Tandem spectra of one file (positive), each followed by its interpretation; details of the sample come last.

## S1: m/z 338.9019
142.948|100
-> Likely salt cluster ion: C4H8O8PNa2K2+. This scan alone may not settle the call. Estimated probability 0.76.

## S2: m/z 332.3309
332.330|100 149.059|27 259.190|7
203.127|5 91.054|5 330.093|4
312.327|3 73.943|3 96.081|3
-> Ion formula probably C23H42N+.

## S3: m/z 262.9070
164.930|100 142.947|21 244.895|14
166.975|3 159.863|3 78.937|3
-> Reads as inorganic or metal-containing ion. Estimated probability 0.80.

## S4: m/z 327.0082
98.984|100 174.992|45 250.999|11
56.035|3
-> Ion formula probably C9H19Cl3O4P+. Estimated probability 0.80.
Chance of each structure for C9H18Cl3O4P [M+H]+: Tris(2-chloropropyl) phosphate, CC(Cl)COP(=O)(OCC(C)Cl)OCC(C)Cl 39% | Tris(1-chloro-2-propyl)phosphate, CC(CCl)OP(=O)(OC(C)CCl)OC(C)CCl 17% | bis(1-chloropropan-2-yl) 2-chloropropyl phosphate, CC(Cl)COP(=O)(OC(C)CCl)OC(C)CCl 6% | 1-chloropropan-2-yl bis(2-chloropropyl) phosphate, CC(Cl)COP(=O)(OCC(C)Cl)OC(C)CCl 4% | Tris(3-chloropropyl) phosphate, O=P(OCCCCl)(OCCCCl)OCCCCl 4% | not listed 30%

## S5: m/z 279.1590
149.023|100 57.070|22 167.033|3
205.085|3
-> Tentatively Dibutyl phthalate, CCCCOC(=O)c1ccccc1C(=O)OCCCC or a related isomer (C16H22O4, [M+H]+). Likely class: Benzene and substituted derivatives. Estimated probability 0.52.
Peak assignments: 57.070 = C4H9+ | 149.023 = C8H5O3+ (C8H18O lost)
Chance of each structure for C16H22O4 [M+H]+: Dibutyl phthalate, CCCCOC(=O)c1ccccc1C(=O)OCCCC 52% | Diisobutyl phthalate, CC(C)COC(=O)c1ccccc1C(=O)OCC(C)C 15% | not listed 33%

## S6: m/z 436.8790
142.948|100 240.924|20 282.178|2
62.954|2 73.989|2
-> Likely salt cluster ion: C4H11O12P2Na2K2+. Estimated probability 0.71.

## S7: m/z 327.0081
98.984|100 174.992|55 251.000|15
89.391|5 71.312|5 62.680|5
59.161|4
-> Ion formula probably C9H19Cl3O4P+. Estimated probability 0.80.
Chance of each structure for C9H18Cl3O4P [M+H]+: Tris(2-chloropropyl) phosphate, CC(Cl)COP(=O)(OCC(C)Cl)OCC(C)Cl 39% | Tris(1-chloro-2-propyl)phosphate, CC(CCl)OP(=O)(OC(C)CCl)OC(C)CCl 17% | bis(1-chloropropan-2-yl) 2-chloropropyl phosphate, CC(Cl)COP(=O)(OC(C)CCl)OC(C)CCl 6% | 1-chloropropan-2-yl bis(2-chloropropyl) phosphate, CC(Cl)COP(=O)(OCC(C)Cl)OC(C)CCl 4% | Tris(3-chloropropyl) phosphate, O=P(OCCCCl)(OCCCCl)OCCCCl 4% | not listed 30%

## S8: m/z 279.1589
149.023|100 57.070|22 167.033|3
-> Tentatively Dibutyl phthalate, CCCCOC(=O)c1ccccc1C(=O)OCCCC or a related isomer (C16H22O4, [M+H]+). Estimated probability 0.55.
Peak assignments: 57.070 = C4H9+ | 149.023 = C8H5O3+ (C8H18O lost)
Chance of each structure for C16H22O4 [M+H]+: Dibutyl phthalate, CCCCOC(=O)c1ccccc1C(=O)OCCCC 55% | Diisobutyl phthalate, CC(C)COC(=O)c1ccccc1C(=O)OCC(C)C 11% | not listed 34%

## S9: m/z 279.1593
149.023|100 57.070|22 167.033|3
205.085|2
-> Tentatively Dibutyl phthalate, CCCCOC(=O)c1ccccc1C(=O)OCCCC or a related isomer (C16H22O4, [M+H]+). Likely class: Benzene and substituted derivatives. Estimated probability 0.55.
Peak assignments: 57.070 = C4H9+ | 149.023 = C8H5O3+ (C8H18O lost)
Chance of each structure for C16H22O4 [M+H]+: Dibutyl phthalate, CCCCOC(=O)c1ccccc1C(=O)OCCCC 55% | Diisobutyl phthalate, CC(C)COC(=O)c1ccccc1C(=O)OCC(C)C 11% | not listed 34%

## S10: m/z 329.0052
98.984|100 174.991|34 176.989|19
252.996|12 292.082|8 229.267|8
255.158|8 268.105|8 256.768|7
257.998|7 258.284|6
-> Ion formula probably C9H19Cl3O4P+. The selected precursor is its M+2 isotope peak. Estimated probability 0.74.

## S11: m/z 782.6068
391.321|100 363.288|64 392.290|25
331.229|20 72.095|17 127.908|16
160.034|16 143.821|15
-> Ion formula probably C45H85NO7P+. Estimated probability 0.84.
Peak assignments: 331.229 = C24H29N+• | 363.288 = C23H39O3+ | 391.321 = C25H43O3+ | 392.290 = C20H43NO4P+

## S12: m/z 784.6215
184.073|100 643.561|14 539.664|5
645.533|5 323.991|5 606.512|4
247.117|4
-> Ion formula probably C45H87NO7P+. Estimated probability 0.80.
Peak assignments: 184.073 = C5H15NO4P+

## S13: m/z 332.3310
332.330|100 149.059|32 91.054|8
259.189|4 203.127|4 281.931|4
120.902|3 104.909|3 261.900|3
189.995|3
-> Ion formula probably C23H42N+.

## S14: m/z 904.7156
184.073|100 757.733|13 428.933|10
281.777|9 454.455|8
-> Probably PC O-46:6, C54H98NO7P, as [M+H]+. Estimated probability 0.81.
Peak assignments: 184.073 = C5H15NO4P+

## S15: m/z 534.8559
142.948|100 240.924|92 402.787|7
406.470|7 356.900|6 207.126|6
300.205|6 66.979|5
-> Reads as inorganic or metal-containing ion. Estimated probability 0.65.

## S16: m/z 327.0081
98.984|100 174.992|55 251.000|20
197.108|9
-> Ion formula probably C9H19Cl3O4P+.

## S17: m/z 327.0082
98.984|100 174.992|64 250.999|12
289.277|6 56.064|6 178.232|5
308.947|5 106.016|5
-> Ion formula probably C9H19Cl3O4P+. Estimated probability 0.80.
Chance of each structure for C9H18Cl3O4P [M+H]+: Tris(2-chloropropyl) phosphate, CC(Cl)COP(=O)(OCC(C)Cl)OCC(C)Cl 38% | Tris(1-chloro-2-propyl)phosphate, CC(CCl)OP(=O)(OC(C)CCl)OC(C)CCl 17% | bis(1-chloropropan-2-yl) 2-chloropropyl phosphate, CC(Cl)COP(=O)(OC(C)CCl)OC(C)CCl 6% | 1-chloropropan-2-yl bis(2-chloropropyl) phosphate, CC(Cl)COP(=O)(OCC(C)Cl)OC(C)CCl 4% | Tris(3-chloropropyl) phosphate, O=P(OCCCCl)(OCCCCl)OCCCCl 4% | not listed 31%

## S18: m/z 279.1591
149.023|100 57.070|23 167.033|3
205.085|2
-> Tentatively Dibutyl phthalate, CCCCOC(=O)c1ccccc1C(=O)OCCCC or a related isomer (C16H22O4, [M+H]+). Likely class: Benzene and substituted derivatives. Estimated probability 0.52.
Peak assignments: 57.070 = C4H9+ | 149.023 = C8H5O3+ (C8H18O lost)
Chance of each structure for C16H22O4 [M+H]+: Dibutyl phthalate, CCCCOC(=O)c1ccccc1C(=O)OCCCC 52% | Diisobutyl phthalate, CC(C)COC(=O)c1ccccc1C(=O)OCC(C)C 15% | not listed 33%

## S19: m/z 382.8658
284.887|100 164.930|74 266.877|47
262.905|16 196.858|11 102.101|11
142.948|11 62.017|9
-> Reads as inorganic or metal-containing ion. Estimated probability 0.80.

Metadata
Organism: Homo sapiens
Acquired on: Thermo Q Exactive Orbitrap
Genotype: THEM6 overexpression
Extract: butanol-methanol 1:1
Material: prostate cancer cells
Strain: CWR22res
This injection: condition: CWR22res_T6_OE; chromatography: Reversed phase; Acquity CSH C18 (100 x 2.1mm, 1.7um)
Dataset: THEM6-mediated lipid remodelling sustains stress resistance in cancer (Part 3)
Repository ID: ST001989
